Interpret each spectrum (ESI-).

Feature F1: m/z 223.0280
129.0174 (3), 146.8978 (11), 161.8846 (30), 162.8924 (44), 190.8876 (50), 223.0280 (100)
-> Reads as inorganic or metal-containing ion. Estimated probability 0.80. The spectrum may be mixed. Retention time: 1628 s. Energy setting: 21.5.

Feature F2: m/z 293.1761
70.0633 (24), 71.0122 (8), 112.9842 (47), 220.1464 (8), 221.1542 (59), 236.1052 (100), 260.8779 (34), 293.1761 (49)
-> C17H25O4-; most likely C17H26O4 as [M-H]-. No structure assigned. A better scan would help confirm this. Estimated probability 0.86. Retention time: 1626 s. Energy setting: 21.5.
Peak formulas, by exact mass: m/z 221.1542 C14H21O2- (C3H4O2 lost) | m/z 236.1052 C13H16O4-• | m/z 293.1761 precursor

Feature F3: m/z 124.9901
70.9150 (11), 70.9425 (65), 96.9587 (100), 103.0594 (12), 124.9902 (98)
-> Reads as inorganic or metal-containing ion. Estimated probability 0.65. Retention time: 1633 s. Energy setting: 21.5.

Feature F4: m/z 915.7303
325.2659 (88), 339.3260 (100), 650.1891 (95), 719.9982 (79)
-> Tentatively CCCCCCCCCCCCCCCCCCCCCC(=O)OCC1OC(OC2CCC3(C)C(=CCC4C3CCC3(C)C(C(C)CCCC(C)C)CCC43)C2)C(O)C(O)C1O or a related isomer (C55H98O7, [M+HCOO]-). Some main peaks are unassigned, so the spectrum may be mixed. Retention time: 1630 s. Energy setting: 21.5.

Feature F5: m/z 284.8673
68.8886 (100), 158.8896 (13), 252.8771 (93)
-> Reads as inorganic or metal-containing ion. Estimated probability 0.65. Retention time: 1633 s. Energy setting: 21.5.

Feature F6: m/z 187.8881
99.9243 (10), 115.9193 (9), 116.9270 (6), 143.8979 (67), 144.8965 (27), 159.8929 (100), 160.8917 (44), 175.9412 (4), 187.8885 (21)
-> Reads as inorganic or metal-containing ion. Estimated probability 0.80. Retention time: 1636 s. Energy setting: 21.5.

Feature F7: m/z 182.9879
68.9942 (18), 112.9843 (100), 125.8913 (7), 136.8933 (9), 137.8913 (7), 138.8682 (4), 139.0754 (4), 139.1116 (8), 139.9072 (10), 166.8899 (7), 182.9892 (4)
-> Reads as inorganic or metal-containing ion. Estimated probability 0.80. The spectrum may be mixed. Retention time: 1629 s. Energy setting: 21.5.

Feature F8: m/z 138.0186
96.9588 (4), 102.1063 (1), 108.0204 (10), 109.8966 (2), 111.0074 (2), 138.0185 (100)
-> Reads as inorganic or metal-containing ion. A better scan would help confirm this. Estimated probability 0.78. Retention time: 1634 s. Energy setting: 21.5.

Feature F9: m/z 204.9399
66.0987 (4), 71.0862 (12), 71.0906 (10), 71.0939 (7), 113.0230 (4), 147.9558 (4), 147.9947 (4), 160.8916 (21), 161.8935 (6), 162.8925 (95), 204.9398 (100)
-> Reads as inorganic or metal-containing ion. Estimated probability 0.80. Retention time: 1627 s. Energy setting: 21.5.

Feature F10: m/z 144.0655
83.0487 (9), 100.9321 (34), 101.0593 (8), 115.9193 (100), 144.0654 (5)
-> Reads as inorganic or metal-containing ion. Estimated probability 0.80. Retention time: 1631 s. Energy setting: 21.5.

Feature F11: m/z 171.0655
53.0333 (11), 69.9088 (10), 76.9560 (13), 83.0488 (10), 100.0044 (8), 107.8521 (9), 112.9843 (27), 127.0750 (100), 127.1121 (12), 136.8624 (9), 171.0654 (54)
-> Mass differences fit CO2 to 127.0750. The spectrum may be mixed. Retention time: 1633 s. Energy setting: 21.5.

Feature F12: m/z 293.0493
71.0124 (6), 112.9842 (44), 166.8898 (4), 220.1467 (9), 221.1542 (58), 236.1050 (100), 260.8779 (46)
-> Reads as inorganic or metal-containing ion. Estimated probability 0.80. The spectrum may be mixed. Retention time: 1626 s. Energy setting: 21.5.

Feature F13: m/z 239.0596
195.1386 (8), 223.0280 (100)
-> Tentative formulas, best first: C8H15O6S- (49% of fragment height); C11H12ClN2O2- (49% of fragment height). Retention time: 1628 s. Energy setting: 21.5.

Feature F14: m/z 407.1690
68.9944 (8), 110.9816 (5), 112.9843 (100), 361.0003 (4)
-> Composition C19H26F3O6-; not identified further. Another ion of the same compound would help confirm this. Retention time: 1636 s. Energy setting: 21.5.

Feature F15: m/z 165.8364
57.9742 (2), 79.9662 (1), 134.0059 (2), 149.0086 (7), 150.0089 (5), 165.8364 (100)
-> Reads as inorganic or metal-containing ion. A better scan would help confirm this. Estimated probability 0.78. The spectrum may be mixed. Retention time: 1626 s. Energy setting: 21.5.

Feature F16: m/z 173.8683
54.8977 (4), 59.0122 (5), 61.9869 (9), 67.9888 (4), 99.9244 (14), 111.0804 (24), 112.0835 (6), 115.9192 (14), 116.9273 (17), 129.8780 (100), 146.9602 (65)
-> Reads as inorganic or metal-containing ion. Estimated probability 0.80. Retention time: 1626 s. Energy setting: 21.5.

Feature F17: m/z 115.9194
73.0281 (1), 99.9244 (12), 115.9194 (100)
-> Reads as inorganic or metal-containing ion. A better scan would help confirm this. Estimated probability 0.78. Retention time: 1635 s. Energy setting: 21.5.

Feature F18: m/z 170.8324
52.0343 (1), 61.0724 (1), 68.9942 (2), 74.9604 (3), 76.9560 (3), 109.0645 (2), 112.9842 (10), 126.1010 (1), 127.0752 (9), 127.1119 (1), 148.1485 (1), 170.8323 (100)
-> Reads as inorganic or metal-containing ion. Estimated probability 0.80. Retention time: 1626 s. Energy setting: 21.5.

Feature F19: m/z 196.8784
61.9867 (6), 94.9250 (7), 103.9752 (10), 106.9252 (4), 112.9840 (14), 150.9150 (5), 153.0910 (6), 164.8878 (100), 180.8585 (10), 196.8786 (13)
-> Reads as inorganic or metal-containing ion. Estimated probability 0.80. The spectrum may be mixed. Retention time: 1636 s. Energy setting: 21.5.

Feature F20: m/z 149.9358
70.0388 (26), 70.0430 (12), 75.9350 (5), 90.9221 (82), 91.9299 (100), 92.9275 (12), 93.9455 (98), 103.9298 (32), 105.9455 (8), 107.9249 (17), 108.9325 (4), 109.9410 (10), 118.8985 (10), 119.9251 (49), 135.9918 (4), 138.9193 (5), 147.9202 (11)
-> Reads as inorganic or metal-containing ion. Estimated probability 0.80. Retention time: 1628 s. Energy setting: 21.5.

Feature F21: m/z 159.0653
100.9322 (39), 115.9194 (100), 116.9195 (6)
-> Reads as inorganic or metal-containing ion. Estimated probability 0.80. The spectrum may be mixed. Retention time: 1633 s. Energy setting: 21.5.

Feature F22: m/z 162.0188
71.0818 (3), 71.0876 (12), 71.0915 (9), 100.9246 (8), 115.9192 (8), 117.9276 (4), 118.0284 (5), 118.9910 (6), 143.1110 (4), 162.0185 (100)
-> Reads as inorganic or metal-containing ion. A better scan would help confirm this. Estimated probability 0.78. The spectrum may be mixed. Retention time: 1635 s. Energy setting: 21.5.

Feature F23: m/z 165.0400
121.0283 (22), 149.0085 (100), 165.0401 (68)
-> Best ion formula, uncertain: C5H9O6-. A better scan would help confirm this. Estimated probability 0.65. Retention time: 1628 s. Energy setting: 21.5.
Peak formulas, by exact mass: m/z 149.0085 C4H5O6- (CH4 lost) | m/z 165.0401 precursor

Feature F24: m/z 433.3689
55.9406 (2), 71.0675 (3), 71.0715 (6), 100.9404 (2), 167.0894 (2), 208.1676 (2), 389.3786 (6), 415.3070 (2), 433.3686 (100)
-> Best ion formula, uncertain: C28H49O3-. Retention time: 1631 s. Energy setting: 21.5.

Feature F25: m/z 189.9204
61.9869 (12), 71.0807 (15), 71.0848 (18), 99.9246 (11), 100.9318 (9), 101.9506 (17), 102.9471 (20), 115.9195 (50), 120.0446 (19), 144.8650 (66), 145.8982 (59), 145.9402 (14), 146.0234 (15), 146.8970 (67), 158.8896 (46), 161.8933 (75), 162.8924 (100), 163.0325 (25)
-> Reads as inorganic or metal-containing ion. Estimated probability 0.80. Retention time: 1631 s. Energy setting: 21.5.

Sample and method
Source: Solanum lycopersicum
MS platform: Thermo Q Exactive Plus Orbitrap
Sample: method: C30 reversed phase, negative mode; extract: isopropanol/chloroform/methanol lipid extraction; material: roots; strain: Moneymaker; treatment: hypoxia (48 h waterlogging); chromatography: Reversed phase; Thermo Accucore C30 (150 x 2.1mm,2.6um)
Project: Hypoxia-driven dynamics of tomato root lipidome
